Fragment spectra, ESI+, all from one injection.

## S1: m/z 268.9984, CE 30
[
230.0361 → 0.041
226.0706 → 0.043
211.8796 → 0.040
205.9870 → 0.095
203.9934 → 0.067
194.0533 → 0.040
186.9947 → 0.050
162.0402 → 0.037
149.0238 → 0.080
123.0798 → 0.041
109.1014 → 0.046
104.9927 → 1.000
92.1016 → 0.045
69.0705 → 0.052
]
Reads as salt cluster ion (C6H9O6Na4+). A better scan would help confirm this. (p = 0.95) The spectrum may be mixed. Eluted at 243 s.

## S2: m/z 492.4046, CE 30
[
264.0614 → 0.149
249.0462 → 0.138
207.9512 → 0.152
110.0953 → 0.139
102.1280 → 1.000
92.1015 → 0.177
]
Best ion formula, uncertain: C30H54NO4+. (p = 0.51). Eluted at 246 s.
Peak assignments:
m/z 102.1280 C6H16N+

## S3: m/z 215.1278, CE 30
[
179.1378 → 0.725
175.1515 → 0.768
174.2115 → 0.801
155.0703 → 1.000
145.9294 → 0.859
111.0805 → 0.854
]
Best ion formula, uncertain: C11H19O4+. A better scan would help confirm this. Some main peaks are unassigned, so the spectrum may be mixed. The spectrum may be mixed. Eluted at 246 s.

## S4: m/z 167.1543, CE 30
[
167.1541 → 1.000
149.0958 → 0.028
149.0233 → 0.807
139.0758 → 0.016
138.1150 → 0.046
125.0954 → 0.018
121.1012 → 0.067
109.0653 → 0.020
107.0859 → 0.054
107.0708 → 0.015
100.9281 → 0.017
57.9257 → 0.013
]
Best ion formula, uncertain: C10H19N2+. The call may need more than this one scan. The spectrum may be mixed. Eluted at 246 s.

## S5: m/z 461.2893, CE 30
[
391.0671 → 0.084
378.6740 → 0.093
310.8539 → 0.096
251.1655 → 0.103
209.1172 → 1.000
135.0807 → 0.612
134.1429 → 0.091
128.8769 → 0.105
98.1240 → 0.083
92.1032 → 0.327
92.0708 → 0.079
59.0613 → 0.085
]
Best ion formula, uncertain: C27H41O6+. This ion alone may not settle the call. (p = 0.75). Eluted at 248 s.
Peak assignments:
m/z 135.0807 C9H11O+
m/z 209.1172 C12H17O3+
m/z 251.1655 C15H23O3+

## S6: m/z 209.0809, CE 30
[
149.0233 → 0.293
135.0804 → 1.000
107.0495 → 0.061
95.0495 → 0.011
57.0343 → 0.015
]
Ion C11H13O4+, likely [M+H]+ of C11H12O4; structure open. (p = 0.79) The spectrum may be mixed. Eluted at 249 s.
Peak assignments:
m/z 107.0495 C7H7O+
m/z 135.0804 C9H11O+ loss of C2H2O3
m/z 149.0233 C8H5O3+ loss of C3H8O

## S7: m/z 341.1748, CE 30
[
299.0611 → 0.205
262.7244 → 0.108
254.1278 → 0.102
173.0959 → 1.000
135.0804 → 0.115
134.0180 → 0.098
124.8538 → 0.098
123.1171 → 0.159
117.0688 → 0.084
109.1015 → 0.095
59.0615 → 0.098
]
Best ion formula, uncertain: C21H25O4+. (p = 0.72) The spectrum may be mixed. Eluted at 254 s.
Possible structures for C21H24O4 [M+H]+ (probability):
Bisphenol A diglycidyl ether, CC(C)(c1ccc(OCC2CO2)cc1)c1ccc(OCC2CO2)cc1 25%
not listed 75%
Peak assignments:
m/z 109.1015 C8H13+
m/z 123.1171 C9H15+
m/z 135.0804 C9H11O+
m/z 173.0959 C12H13O+

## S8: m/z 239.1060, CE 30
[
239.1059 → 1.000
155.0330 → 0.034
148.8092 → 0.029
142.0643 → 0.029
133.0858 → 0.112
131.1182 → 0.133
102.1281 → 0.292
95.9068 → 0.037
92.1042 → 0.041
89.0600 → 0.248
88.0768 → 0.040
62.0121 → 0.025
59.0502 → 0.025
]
Best ion formula, uncertain: C8H19N2O4S+. The call may need more than this one scan. (p = 0.74) The spectrum may be mixed. Eluted at 255 s.
Possible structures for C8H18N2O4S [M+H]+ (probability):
4-(2-Hydroxyethyl)-1-piperazineethanesulfonic acid, O=S(=O)(O)CCN1CCN(CCO)CC1 35%
not listed 65%
Peak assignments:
m/z 59.0502 C3H7O+
m/z 88.0768 C4H10NO+
m/z 89.0600 C4H9O2+
m/z 102.1281 C6H16N+
m/z 131.1182 C6H15N2O+
m/z 133.0858 C6H13O3+
m/z 239.1059 C8H19N2O4S+ precursor

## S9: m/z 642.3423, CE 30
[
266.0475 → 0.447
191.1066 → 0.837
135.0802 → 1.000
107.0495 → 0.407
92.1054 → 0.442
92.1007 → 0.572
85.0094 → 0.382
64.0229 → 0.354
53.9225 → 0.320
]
Ion C39H48NO7+, likely [M+NH4]+ of C39H44O7; structure open. Some main peaks are unassigned, so the spectrum may be mixed. Eluted at 255 s.

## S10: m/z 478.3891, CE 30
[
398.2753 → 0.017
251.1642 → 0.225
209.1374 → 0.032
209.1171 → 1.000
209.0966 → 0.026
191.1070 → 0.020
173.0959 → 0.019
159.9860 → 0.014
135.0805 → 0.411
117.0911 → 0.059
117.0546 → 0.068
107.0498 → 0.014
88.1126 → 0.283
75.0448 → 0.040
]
Best ion formula, uncertain: C29H52NO4+. (p = 0.62) The spectrum may be mixed. Eluted at 258 s.
Peak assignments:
m/z 75.0448 C3H7O2+
m/z 88.1126 C5H14N+
m/z 117.0546 C5H9O3+
m/z 117.0911 C6H13O2+
m/z 135.0805 C9H11O+
m/z 209.1171 C12H17O3+
m/z 251.1642 C15H23O3+

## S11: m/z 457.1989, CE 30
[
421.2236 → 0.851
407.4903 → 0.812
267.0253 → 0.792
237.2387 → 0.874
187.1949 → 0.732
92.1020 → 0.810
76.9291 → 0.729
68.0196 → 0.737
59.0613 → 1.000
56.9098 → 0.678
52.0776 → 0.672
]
Composition C24H34KO6+; not identified further. This ion alone may not settle the call. Some main peaks are unassigned, so the spectrum may be mixed. Eluted at 259 s.

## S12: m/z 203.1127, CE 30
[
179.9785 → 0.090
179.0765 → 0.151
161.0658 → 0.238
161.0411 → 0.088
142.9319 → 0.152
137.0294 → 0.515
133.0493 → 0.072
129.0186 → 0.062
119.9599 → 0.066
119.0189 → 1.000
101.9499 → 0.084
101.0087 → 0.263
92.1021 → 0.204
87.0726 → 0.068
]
Reads as magnesium adduct ion (MgC8H19O4+). (p = 0.80) The spectrum may be mixed. Eluted at 262 s.

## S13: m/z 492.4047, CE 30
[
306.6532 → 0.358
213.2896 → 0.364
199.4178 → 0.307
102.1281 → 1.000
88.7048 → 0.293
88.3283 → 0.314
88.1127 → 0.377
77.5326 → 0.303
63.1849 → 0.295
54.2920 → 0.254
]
Best ion formula, uncertain: C30H54NO4+. Some main peaks are unassigned, so the spectrum may be mixed. Eluted at 264 s.

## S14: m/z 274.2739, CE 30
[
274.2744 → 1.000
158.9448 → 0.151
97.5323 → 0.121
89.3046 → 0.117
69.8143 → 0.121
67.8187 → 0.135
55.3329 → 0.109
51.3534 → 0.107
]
Best ion formula, uncertain: C16H36NO2+. A better scan would help confirm this. The spectrum may be mixed. Eluted at 265 s.

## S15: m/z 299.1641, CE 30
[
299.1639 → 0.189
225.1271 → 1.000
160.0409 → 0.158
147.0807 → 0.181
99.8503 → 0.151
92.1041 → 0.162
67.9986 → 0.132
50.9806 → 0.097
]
Best ion formula, uncertain: C19H23O3+. A better scan would help confirm this. (p = 0.72) The spectrum may be mixed. Eluted at 266 s.
Peak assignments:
m/z 147.0807 C10H11O+
m/z 225.1271 C16H17O+ loss of C3H6O2
m/z 299.1639 C19H23O3+ precursor

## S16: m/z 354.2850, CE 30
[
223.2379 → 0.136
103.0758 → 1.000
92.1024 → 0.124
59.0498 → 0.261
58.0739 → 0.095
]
Best ion formula, uncertain: C17H40NO6+. A better scan would help confirm this. (p = 0.69). Eluted at 267 s.
Possible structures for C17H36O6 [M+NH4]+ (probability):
CCCCCCOCCOCCOCCOCCOCCOC 14%
not listed 86%
Peak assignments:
m/z 59.0498 C3H7O+
m/z 103.0758 C5H11O2+

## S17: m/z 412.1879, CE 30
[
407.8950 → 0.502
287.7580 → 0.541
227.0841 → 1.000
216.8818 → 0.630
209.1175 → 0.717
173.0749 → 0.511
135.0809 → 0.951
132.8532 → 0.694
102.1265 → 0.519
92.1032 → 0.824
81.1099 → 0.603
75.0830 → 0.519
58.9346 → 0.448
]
Likely CC(C)(c1ccc(OCC(O)CO)cc1)c1ccc(OCC(O)CCl)cc1 (C21H27ClO5, [M+NH4]+). Some main peaks are unassigned, so the spectrum may be mixed. Eluted at 267 s.

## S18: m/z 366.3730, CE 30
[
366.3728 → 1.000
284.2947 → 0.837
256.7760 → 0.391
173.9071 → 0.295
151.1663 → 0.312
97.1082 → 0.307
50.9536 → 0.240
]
Best ion formula, uncertain: C24H48NO+. Eluted at 267 s.

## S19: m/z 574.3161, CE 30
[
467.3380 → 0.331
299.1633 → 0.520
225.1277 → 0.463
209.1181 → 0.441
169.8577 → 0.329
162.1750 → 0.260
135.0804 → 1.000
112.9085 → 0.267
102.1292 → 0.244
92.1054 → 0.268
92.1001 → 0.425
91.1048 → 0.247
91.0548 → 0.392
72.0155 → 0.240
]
Best ion formula, uncertain: C35H44NO6+. A better scan would help confirm this. Eluted at 268 s.

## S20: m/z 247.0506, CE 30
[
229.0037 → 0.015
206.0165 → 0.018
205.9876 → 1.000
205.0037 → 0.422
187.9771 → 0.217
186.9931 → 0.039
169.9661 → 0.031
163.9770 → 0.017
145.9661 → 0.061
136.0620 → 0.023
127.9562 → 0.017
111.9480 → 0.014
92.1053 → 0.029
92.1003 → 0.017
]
Reads as inorganic or metal-containing ion. (p = 0.80). Eluted at 270 s.

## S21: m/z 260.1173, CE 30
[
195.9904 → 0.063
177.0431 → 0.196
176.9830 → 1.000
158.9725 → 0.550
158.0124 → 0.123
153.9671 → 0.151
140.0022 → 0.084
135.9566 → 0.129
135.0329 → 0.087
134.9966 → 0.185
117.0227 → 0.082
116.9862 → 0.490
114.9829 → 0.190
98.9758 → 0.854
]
Reads as calcium adduct ion (CaC10H22NO4+). (p = 0.93) The spectrum may be mixed. Eluted at 271 s.

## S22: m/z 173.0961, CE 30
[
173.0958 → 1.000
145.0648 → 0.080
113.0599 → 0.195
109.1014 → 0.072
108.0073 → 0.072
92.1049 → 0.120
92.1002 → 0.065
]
Best ion formula, uncertain: C12H13O+. A better scan would help confirm this. The spectrum may be mixed. Eluted at 273 s.

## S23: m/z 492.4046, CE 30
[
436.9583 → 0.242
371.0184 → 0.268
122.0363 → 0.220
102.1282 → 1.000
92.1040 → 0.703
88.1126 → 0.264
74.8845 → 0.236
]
Best ion formula, uncertain: C30H54NO4+. A better scan would help confirm this. (p = 0.70). Eluted at 273 s.
Peak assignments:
m/z 88.1126 C5H14N+
m/z 102.1282 C6H16N+
m/z 122.0363 C7H6O2+•

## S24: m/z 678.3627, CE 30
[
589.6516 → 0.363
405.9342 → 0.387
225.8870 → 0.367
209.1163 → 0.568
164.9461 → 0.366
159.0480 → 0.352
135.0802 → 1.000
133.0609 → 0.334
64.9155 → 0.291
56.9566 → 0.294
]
Composition C39H52NO9+; not identified further. A better scan would help confirm this. Some main peaks are unassigned, so the spectrum may be mixed. Eluted at 273 s.

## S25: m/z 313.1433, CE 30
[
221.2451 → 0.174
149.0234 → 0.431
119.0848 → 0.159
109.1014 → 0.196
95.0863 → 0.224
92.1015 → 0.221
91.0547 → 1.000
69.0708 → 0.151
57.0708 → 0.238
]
Likely Benzyl butyl phthalate, CCCCOC(=O)c1ccccc1C(=O)OCc1ccccc1 or a close isomer (C19H20O4, [M+H]+). (p = 0.89) The spectrum may be mixed. Eluted at 274 s.
Possible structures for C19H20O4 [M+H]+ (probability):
Benzyl butyl phthalate, CCCCOC(=O)c1ccccc1C(=O)OCc1ccccc1 89%
not listed 11%
Peak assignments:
m/z 57.0708 C4H9+
m/z 69.0708 C5H9+
m/z 91.0547 C7H7+
m/z 95.0863 C7H11+
m/z 109.1014 C8H13+
m/z 149.0234 C8H5O3+

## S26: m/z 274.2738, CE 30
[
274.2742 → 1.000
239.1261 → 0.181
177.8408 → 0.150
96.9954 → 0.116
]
Best ion formula, uncertain: C16H36NO2+. The spectrum may be mixed. Eluted at 276 s.

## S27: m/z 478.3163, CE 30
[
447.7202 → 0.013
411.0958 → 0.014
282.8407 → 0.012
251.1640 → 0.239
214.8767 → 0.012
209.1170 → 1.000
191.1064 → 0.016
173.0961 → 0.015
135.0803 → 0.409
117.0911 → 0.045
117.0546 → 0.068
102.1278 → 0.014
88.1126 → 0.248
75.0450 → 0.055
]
Best ion formula, uncertain: C27H44NO6+. (p = 0.81). Eluted at 278 s.
Peak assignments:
m/z 75.0450 C3H7O2+
m/z 117.0546 C5H9O3+
m/z 117.0911 C6H13O2+
m/z 135.0803 C9H11O+
m/z 209.1170 C12H17O3+
m/z 251.1640 C15H23O3+

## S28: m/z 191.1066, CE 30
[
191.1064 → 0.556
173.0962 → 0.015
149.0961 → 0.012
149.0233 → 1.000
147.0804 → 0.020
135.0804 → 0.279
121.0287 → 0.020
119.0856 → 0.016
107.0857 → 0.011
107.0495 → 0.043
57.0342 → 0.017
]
Composition C12H15O2+; not identified further. This ion alone may not settle the call. Some main peaks are unassigned, so the spectrum may be mixed. Eluted at 278 s.

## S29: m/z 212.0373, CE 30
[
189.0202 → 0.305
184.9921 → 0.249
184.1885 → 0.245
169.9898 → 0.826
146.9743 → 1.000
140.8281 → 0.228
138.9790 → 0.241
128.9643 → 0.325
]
Reads as iron adduct ion (FeC8H14NO2+). (p = 0.59) The spectrum may be mixed. Eluted at 280 s.

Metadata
Source: Homo sapiens
Instrument: Thermo Q Exactive Orbitrap
Study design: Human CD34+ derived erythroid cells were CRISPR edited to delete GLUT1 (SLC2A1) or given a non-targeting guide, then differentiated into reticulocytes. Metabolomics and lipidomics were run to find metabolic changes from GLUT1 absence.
Sample: extract: MeOH:MeCN:H2O (5:3:2); material: cultured CD34+-derived reticulocytes; method: lipidomics, positive mode
Data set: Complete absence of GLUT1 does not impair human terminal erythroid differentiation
